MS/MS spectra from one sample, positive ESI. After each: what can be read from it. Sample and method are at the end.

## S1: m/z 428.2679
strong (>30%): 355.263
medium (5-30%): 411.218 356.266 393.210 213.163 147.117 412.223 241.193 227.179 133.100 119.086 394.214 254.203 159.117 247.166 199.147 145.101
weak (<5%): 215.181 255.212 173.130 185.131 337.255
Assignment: Fragments with one fitting formula: 145.101 C11H13+, 119.086 C9H11+. Tentative formulas, best first: C28H34N3O+ (74% of fragment height). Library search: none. Observed at 6.9 min.

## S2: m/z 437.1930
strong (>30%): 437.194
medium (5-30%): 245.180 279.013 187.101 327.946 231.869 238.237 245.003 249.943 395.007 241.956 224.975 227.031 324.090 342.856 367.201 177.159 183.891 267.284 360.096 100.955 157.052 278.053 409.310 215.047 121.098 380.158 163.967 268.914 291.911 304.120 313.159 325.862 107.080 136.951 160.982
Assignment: Ion formula probably C24H30NaO6+. This ion alone may not settle the call. Observed at 7.7 min.

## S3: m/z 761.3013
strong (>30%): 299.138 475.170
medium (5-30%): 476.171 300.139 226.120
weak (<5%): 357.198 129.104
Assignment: Tentatively Bilirubin glucuronide, C=CC1=C(C)C(=Cc2[nH]c(Cc3[nH]c(C=C4NC(=O)C(C)=C4C=C)c(C)c3CCC(=O)O)c(CCC(=O)OC3OC(C(=O)O)C(O)C(O)C3O)c2C)NC1=O or a related isomer (C39H44N4O12, [M+H]+). Class: Tetrapyrroles and derivatives. (p = 0.52). Observed at 7.2 min.
Possible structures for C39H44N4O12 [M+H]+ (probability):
  Bilirubin glucuronide, C=CC1=C(C)C(=Cc2[nH]c(Cc3[nH]c(C=C4NC(=O)C(C)=C4C=C)c(C)c3CCC(=O)O)c(CCC(=O)OC3OC(C(=O)O)C(O)C(O)C3O)c2C)NC1=O 23%
  mono(glucosyluronic acid)bilirubin, C=CC1=C(C)C(=Cc2[nH]c(Cc3[nH]c(C=C4NC(=O)C(C)=C4C=C)c(C)c3CCC(=O)OC3OC(C(=O)O)C(O)C(O)C3O)c(CCC(=O)O)c2C)NC1=O 21%
  C=CC1=C(C)C(=Cc2[nH]c(Cc3[nH]c(C=C4NC(=O)C(C)=C4C=C)c(C)c3CCC(=O)O)c(CCC(=O)OC3C(O)C(O)OC(C(=O)O)C3O)c2C)NC1=O 3%
  C=CC1=C(C)C(=Cc2[nH]c(Cc3[nH]c(C=C4NC(=O)C(C)=C4C=C)c(C)c3CCC(=O)O)c(CCC(=O)OC3C(O)OC(C(=O)O)C(O)C3O)c2C)NC1=O 3%
  other 50%

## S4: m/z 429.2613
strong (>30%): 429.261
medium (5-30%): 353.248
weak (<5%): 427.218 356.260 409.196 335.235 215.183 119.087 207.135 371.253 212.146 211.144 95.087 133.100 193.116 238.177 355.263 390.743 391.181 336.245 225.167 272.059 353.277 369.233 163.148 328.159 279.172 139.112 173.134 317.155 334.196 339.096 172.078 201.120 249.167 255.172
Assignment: The ion is C24H38NaO5+. A better scan would help confirm this. Observed at 6.3 min.

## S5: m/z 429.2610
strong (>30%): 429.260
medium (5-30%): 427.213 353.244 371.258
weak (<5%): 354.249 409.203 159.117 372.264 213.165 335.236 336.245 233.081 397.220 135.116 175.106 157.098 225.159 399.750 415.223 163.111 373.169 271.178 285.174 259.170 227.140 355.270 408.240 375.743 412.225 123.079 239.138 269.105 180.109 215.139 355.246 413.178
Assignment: The ion is C24H38NaO5+. A better scan would help confirm this. Observed at 6.3 min.

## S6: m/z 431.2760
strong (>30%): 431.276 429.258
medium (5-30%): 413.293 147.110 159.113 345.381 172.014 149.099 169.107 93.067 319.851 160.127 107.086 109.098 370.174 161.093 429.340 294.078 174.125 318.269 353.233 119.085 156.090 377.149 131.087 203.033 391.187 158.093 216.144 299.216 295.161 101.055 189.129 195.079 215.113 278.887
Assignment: Ion formula probably C24H40NaO5+. A better scan would help confirm this. Observed at 6.5 min.

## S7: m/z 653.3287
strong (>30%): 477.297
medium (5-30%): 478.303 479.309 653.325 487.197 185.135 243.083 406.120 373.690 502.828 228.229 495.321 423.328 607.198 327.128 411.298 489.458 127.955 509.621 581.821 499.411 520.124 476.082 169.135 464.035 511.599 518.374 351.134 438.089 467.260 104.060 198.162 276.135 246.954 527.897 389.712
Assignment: Losses from the precursor: C6H8O6 to 477.297. Fragments with one fitting formula: 169.135 C9H17N2O+. Formula: undetermined. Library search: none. Observed at 7.4 min.

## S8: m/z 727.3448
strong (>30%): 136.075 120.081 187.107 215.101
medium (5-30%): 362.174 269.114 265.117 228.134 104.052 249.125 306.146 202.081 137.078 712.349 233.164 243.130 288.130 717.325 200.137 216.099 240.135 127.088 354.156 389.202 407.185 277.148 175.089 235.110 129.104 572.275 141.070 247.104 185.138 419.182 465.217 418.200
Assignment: Fragments with one fitting formula: 141.070 C11H9+. Formula: undetermined. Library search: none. Observed at 5.9 min.

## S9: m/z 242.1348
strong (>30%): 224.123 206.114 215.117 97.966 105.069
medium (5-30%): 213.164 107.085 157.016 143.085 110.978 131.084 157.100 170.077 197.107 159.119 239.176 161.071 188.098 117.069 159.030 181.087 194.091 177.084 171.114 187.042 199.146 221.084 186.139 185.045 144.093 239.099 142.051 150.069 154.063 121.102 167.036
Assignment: Losses from the precursor: 2 H2O to 206.114. Fragments with one fitting formula: 121.102 C9H13+. Formula: undetermined. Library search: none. Observed at 6.9 min.

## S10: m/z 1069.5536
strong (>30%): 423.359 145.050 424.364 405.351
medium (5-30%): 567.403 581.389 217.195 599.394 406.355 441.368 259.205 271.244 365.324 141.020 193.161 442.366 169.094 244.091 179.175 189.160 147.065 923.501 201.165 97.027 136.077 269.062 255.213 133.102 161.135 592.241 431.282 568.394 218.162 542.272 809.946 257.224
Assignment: Tentatively Soyasaponin bg, CC1=C(O)C(=O)CC(OC2CC(C)(C)CC3C4=CCC5C6(C)CCC(OC7OC(C(=O)O)C(O)C(O)C7OC7OC(CO)C(O)C(O)C7OC7OC(C)C(O)C(O)C7O)C(C)(CO)C6CCC5(C)C4(C)CCC23C)O1 or a related isomer (C54H84O21, [M+H]+). (p = 0.66). Observed at 7.3 min.
Possible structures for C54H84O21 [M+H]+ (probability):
  Soyasaponin bg, CC1=C(O)C(=O)CC(OC2CC(C)(C)CC3C4=CCC5C6(C)CCC(OC7OC(C(=O)O)C(O)C(O)C7OC7OC(CO)C(O)C(O)C7OC7OC(C)C(O)C(O)C7O)C(C)(CO)C6CCC5(C)C4(C)CCC23C)O1 66%
  other 34%
Peak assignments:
  97.027: C5H5O2+
  133.102: C10H13+
  145.050: C6H9O4+
  147.065: C6H11O4+
  201.165: C15H21+
  217.195: C16H25+
  255.213: C19H27+
  257.224: C19H29+
  259.205: C18H27O+
  271.244: C20H31+
  405.351: C30H45+
  423.359: C30H47O+
  431.282: C26H39O5+
  441.368: C30H49O2+
  599.394: C36H55O7+
  923.501: C48H75O17+

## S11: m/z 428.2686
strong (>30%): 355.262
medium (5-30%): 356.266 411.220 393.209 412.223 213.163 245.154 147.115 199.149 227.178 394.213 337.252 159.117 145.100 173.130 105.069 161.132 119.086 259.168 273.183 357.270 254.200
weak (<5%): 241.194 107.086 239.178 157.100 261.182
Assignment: Fragments with one fitting formula: 159.117 C12H15+, 119.086 C9H11+. Formula: undetermined. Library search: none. Observed at 6.9 min.

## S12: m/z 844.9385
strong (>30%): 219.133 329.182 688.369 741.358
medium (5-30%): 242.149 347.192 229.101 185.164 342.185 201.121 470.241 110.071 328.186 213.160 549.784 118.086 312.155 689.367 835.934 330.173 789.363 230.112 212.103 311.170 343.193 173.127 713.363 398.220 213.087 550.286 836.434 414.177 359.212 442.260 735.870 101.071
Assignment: Fragments with one fitting formula: 118.086 C5H12NO2+, 101.071 C4H9N2O+. Formula: undetermined. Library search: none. Observed at 6.2 min.

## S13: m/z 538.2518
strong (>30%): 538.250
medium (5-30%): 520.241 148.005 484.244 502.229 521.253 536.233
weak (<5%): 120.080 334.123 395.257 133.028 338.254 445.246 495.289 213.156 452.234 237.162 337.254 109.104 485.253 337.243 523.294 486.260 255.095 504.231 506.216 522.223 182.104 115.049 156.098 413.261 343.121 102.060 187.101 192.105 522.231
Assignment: Losses from the precursor: H2O to 520.241, 2 H2O to 502.229. Tentative formulas, best first: C26H42ClNNaO7+ (84% of fragment height). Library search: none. Observed at 6.5 min.

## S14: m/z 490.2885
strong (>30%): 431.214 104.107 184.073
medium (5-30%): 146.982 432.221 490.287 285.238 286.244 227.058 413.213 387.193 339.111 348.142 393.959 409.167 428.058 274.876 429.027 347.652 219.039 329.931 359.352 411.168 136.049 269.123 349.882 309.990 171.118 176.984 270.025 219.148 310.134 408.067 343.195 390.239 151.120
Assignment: Tentatively the lipid LPC 14:0 (C22H46NO7P, [M+Na]+). (p = 0.66). Observed at 7.9 min.
Peak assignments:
  104.107: C5H14NO+
  146.982: C2H5NaO4P+
  171.118: C13H15+
  219.039: C6H13NaO5P+
  431.214: C19H37NaO7P+ (C3H9N lost)
  490.287: C22H46NNaO7P+ (precursor)

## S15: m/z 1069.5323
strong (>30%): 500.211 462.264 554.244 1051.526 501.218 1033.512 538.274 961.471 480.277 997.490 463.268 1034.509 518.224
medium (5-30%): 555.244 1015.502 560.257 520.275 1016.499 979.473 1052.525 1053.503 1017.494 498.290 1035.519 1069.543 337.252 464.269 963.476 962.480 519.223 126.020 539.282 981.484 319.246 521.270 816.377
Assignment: Losses from the precursor: H2O to 1051.526, 2 H2O to 1033.512, 3 H2O to 1015.502. Formula: undetermined. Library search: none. Observed at 5.7 min.

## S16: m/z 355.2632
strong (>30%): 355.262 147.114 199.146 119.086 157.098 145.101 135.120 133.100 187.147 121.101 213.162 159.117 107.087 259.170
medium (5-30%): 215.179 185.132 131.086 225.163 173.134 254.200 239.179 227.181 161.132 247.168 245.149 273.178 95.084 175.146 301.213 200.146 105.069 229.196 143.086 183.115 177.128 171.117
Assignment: C24H35O2+; most likely C24H38O4 as [M+H-2H2O]+. No structure assigned. Class: Steroids and steroid derivatives. (p = 0.84). Observed at 7.1 min.
Possible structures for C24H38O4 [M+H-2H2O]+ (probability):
  Apocholic acid, CC(CCC(=O)O)C1CCC2=C3CCC4CC(O)CCC4(C)C3CC(O)C21C 30%
  7alpha-hydroxy-3-oxo-5beta-cholan-24-oate, CC(CCC(=O)O)C1CCC2C3C(O)CC4CC(=O)CCC4(C)C3CCC12C 6%
  other 64%
Peak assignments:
  105.069: C8H9+
  107.087: C8H11+
  119.086: C9H11+
  121.101: C9H13+
  131.086: C10H11+
  133.100: C10H13+
  143.086: C11H11+
  145.101: C11H13+
  159.117: C12H15+
  161.132: C12H17+
  171.117: C13H15+
  173.134: C13H17+
  177.128: C12H17O+
  185.132: C14H17+
  187.147: C14H19+
  199.146: C15H19+
  213.162: C16H21+
  215.179: C16H23+
  225.163: C17H21+
  227.181: C17H23+
  229.196: C17H25+
  239.179: C18H23+
  247.168: C16H23O2+
  259.170: C17H23O2+ (C7H12 lost)
  355.262: C24H35O2+ (precursor)

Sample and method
Sample origin: Mus musculus
MS platform: maXis
Preparation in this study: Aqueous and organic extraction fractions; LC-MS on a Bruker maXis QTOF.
Extract: aqueous
Study: Mouse dataset
Keywords: Mouse
